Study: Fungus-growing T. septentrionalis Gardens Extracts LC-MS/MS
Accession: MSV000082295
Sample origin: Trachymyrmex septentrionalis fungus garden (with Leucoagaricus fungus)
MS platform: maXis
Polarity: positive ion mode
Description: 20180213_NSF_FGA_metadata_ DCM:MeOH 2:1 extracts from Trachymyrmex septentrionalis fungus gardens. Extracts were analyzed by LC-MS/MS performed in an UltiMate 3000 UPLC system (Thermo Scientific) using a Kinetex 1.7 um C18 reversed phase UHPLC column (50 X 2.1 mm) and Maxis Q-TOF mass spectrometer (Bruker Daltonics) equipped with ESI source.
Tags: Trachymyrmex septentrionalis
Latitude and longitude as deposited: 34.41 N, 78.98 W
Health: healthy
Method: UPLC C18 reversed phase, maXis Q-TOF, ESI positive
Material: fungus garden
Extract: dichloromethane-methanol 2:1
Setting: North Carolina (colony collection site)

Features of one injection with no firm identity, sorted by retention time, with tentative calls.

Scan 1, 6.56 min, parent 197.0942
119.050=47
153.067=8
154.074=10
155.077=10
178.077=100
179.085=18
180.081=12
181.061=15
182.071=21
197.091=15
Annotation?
Tentative composition C14H13O+. A better scan would help confirm this. Confidence 0.68.
Peak formulas, by exact mass: 179.085: C14H11+ loss of H2O; 178.077: C14H10+•; 119.050: C8H7O+ loss of C6H6

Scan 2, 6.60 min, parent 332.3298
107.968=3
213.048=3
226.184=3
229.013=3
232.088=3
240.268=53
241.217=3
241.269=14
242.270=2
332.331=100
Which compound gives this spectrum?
Likely Benzyl-dimethyl-tetradecylammonium, CCCCCCCCCCCCCC[N+](C)(C)Cc1ccccc1 or a close isomer (C23H42N, [M]+). Likely class: Benzene and substituted derivatives. A better scan would help confirm this. Confidence 0.87.
Peak formulas, by exact mass: 332.331: C23H42N+ precursor; 240.268: C16H34N+ loss of C7H8
Chance of each structure for C23H42N [M]+: Benzyl-dimethyl-tetradecylammonium, CCCCCCCCCCCCCC[N+](C)(C)Cc1ccccc1 (0.35); other (0.65)

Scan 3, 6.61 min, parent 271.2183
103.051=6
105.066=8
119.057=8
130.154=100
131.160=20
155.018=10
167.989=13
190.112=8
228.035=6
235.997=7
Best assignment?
Tentative composition C15H31N2S+. A better scan would help confirm this. Some main peaks are unassigned, so the spectrum may be mixed.
